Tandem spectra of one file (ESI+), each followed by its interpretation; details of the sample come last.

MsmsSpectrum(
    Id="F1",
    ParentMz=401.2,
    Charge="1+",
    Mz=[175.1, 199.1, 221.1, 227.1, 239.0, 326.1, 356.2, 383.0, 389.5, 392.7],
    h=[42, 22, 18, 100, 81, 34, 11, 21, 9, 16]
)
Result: Best ion formula, uncertain: C19H29O9+. The call may need more than this one scan. RT 2213 s. CE 35.

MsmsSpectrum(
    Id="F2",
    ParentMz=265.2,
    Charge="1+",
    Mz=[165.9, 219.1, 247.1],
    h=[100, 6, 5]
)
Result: Best ion formula, uncertain: C14H21N2O3+. The call may need more than this one scan. RT 2217 s. CE 35.

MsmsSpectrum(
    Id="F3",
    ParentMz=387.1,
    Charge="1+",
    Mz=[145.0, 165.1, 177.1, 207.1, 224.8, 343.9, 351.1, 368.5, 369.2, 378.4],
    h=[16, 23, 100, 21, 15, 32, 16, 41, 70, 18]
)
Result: Best ion formula, uncertain: C16H19O11+. The call may need more than this one scan. RT 2238 s. CE 35.

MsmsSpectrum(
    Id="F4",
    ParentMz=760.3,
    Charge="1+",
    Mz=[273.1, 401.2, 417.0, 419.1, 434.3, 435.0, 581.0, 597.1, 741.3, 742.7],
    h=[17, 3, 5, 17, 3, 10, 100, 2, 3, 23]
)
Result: Best ion formula, uncertain: C33H46NO19+. The call may need more than this one scan. RT 2238 s. CE 35.

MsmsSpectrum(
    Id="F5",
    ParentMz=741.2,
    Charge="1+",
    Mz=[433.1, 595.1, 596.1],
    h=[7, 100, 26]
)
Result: Best ion formula, uncertain: C33H41O19+. The call may need more than this one scan. (p = 0.65). RT 2265 s. CE 35.

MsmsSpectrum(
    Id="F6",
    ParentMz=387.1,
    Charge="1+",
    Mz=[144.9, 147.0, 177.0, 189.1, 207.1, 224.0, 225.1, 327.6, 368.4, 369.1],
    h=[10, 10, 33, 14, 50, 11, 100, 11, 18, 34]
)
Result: Best ion formula, uncertain: C16H19O11+. The call may need more than this one scan. RT 2326 s. CE 35.

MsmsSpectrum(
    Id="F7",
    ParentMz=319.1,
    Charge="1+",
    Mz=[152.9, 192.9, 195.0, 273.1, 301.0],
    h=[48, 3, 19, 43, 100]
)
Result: Best ion formula, uncertain: C16H15O7+. The call may need more than this one scan. RT 2335 s. CE 35.

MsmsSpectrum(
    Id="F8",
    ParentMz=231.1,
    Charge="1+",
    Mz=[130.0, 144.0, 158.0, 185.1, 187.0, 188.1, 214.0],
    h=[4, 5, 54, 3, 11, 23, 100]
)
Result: Best ion formula, uncertain: C13H15N2O2+. The call may need more than this one scan. RT 2345 s. CE 35.

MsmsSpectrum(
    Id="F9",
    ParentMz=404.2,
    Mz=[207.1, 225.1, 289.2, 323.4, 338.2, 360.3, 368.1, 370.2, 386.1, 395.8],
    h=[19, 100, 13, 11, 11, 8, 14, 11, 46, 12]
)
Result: Best ion formula, uncertain: C19H34NO8+. The call may need more than this one scan. RT 2354 s. CE 35.

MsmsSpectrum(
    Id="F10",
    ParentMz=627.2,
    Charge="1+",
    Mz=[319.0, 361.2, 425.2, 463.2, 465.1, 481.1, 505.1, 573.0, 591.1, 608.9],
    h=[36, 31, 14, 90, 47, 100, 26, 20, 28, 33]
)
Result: Best ion formula, uncertain: C28H35O16+. The call may need more than this one scan. (p = 0.62). RT 2379 s. CE 35.
Structure candidates for C28H34O16 [M+H]+, most likely first: COc1cc(C2Oc3cc(O)cc(O)c3C(=O)C2OC2OC(COC3OC(C)C(O)C(O)C3O)C(O)C(O)C2O)ccc1O (0.11); COc1ccc(C2Oc3cc(OC4OC(CO)C(O)C(O)C4OC4OC(C)C(O)C(O)C4O)cc(O)c3C(=O)C2O)cc1O (0.05); other (0.84)

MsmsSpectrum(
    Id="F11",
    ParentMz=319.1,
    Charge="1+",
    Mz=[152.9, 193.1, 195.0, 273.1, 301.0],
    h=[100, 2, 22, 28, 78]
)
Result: Best ion formula, uncertain: C16H15O7+. The call may need more than this one scan. RT 2380 s. CE 35.

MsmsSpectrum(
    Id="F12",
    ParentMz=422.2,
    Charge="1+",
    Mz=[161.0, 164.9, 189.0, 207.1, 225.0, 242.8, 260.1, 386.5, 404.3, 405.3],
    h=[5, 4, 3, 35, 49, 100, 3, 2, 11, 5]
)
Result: Best ion formula, uncertain: C18H32NO10+. The call may need more than this one scan. RT 2410 s. CE 35.

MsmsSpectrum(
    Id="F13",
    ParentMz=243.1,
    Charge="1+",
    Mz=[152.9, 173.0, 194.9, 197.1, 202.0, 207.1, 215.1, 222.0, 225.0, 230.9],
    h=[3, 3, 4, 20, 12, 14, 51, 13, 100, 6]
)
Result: Best ion formula, uncertain: C12H19O5+. The call may need more than this one scan. RT 2411 s. CE 35.

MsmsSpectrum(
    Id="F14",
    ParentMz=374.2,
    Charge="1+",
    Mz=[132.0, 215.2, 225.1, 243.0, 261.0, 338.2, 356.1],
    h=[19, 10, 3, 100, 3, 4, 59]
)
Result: Best ion formula, uncertain: C17H32N3O6+. The call may need more than this one scan. RT 2416 s. CE 35.

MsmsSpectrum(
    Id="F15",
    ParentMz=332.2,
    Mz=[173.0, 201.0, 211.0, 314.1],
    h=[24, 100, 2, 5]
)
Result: Best ion formula, uncertain: C15H30N3O5+. The call may need more than this one scan. RT 2417 s. CE 35.

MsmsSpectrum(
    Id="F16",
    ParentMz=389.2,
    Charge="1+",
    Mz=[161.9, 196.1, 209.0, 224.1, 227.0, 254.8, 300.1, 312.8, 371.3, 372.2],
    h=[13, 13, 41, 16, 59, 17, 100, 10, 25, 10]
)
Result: Best ion formula, uncertain: C19H33O8+. The call may need more than this one scan. RT 2432 s. CE 35.

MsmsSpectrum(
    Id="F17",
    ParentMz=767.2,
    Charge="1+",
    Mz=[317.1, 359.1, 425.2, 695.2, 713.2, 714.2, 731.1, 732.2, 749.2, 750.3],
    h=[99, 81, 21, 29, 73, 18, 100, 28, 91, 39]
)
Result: Best ion formula, uncertain: C34H39O20+. The call may need more than this one scan. RT 2433 s. CE 35.

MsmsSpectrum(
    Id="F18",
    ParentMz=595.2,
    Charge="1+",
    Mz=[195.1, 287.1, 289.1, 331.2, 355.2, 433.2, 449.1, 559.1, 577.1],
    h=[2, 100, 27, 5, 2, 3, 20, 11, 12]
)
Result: Best ion formula, uncertain: C27H31O15+. The call may need more than this one scan. RT 2458 s. CE 35.

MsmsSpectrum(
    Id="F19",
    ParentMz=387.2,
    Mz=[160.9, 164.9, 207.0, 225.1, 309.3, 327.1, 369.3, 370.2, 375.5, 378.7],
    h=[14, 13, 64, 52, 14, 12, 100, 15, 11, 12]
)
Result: Best ion formula, uncertain: C19H31O8+. The call may need more than this one scan. RT 2471 s. CE 35.

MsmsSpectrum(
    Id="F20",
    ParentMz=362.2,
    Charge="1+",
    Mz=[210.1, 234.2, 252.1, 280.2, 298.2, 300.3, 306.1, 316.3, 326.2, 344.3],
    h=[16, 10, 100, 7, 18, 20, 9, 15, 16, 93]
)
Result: Best ion formula, uncertain: C15H28N3O7+. The call may need more than this one scan. RT 2490 s. CE 35.

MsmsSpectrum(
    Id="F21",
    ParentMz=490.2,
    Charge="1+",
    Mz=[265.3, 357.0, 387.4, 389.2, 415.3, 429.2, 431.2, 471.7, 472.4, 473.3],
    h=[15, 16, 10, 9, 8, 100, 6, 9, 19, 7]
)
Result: Best ion formula, uncertain: C22H36NO11+. The call may need more than this one scan. (p = 0.60). RT 2508 s. CE 35.

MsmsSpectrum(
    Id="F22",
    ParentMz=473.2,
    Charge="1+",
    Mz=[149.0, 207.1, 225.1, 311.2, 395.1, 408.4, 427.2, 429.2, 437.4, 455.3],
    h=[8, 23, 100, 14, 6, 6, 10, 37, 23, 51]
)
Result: Best ion formula, uncertain: C22H33O11+. The call may need more than this one scan. RT 2511 s. CE 35.

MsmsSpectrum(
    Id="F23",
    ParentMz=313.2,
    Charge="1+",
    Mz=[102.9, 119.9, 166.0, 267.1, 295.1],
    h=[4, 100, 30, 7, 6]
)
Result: Best ion formula, uncertain: C18H21N2O3+. The call may need more than this one scan. RT 2558 s. CE 35.

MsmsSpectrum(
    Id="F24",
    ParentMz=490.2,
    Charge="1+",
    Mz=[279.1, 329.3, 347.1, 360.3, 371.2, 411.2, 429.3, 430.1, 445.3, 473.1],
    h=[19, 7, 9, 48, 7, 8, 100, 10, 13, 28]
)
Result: Best ion formula, uncertain: C22H36NO11+. The call may need more than this one scan. RT 2592 s. CE 35.

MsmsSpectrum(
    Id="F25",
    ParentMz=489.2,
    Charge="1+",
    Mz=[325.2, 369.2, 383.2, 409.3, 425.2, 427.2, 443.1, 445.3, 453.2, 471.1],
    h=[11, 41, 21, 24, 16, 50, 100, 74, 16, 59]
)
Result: Best ion formula, uncertain: C26H33O9+. The call may need more than this one scan. RT 2602 s. CE 35.

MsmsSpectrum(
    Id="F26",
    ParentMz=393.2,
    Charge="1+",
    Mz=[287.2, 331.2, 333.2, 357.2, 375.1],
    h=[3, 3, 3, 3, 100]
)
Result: Best ion formula, uncertain: C21H29O7+. The call may need more than this one scan. RT 2619 s. CE 35.

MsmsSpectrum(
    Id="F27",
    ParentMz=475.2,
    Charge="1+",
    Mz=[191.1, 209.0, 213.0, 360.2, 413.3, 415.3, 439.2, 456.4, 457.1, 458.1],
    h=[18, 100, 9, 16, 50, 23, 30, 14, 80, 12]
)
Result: Best ion formula, uncertain: C22H35O11+. The call may need more than this one scan. RT 2629 s. CE 35.

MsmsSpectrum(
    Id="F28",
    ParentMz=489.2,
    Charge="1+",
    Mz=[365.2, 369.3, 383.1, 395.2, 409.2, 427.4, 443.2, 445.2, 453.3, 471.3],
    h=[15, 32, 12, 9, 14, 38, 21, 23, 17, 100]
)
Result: Best ion formula, uncertain: C26H33O9+. The call may need more than this one scan. RT 2635 s. CE 35.

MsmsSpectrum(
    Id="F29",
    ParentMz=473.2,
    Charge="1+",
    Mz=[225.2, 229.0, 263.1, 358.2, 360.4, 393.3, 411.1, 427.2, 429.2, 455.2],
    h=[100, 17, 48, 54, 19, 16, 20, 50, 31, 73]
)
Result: Best ion formula, uncertain: C22H33O11+. The call may need more than this one scan. RT 2650 s. CE 35.

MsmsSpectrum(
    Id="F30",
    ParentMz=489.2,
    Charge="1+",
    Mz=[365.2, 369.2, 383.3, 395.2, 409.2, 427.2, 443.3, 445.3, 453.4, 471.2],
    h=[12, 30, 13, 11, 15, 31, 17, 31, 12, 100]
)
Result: Best ion formula, uncertain: C26H33O9+. The call may need more than this one scan. RT 2655 s. CE 35.

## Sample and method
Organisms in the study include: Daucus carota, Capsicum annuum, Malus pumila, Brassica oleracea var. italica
Acquired on: LTQ-FT (Thermo Fisher Scientific)
Sample: isolate: KDRI2022_SE62_KP010; tissue: peeled fruit; organism: Citrus unshiu
Study: LC-MS analysis of 15 vegetables and fruits
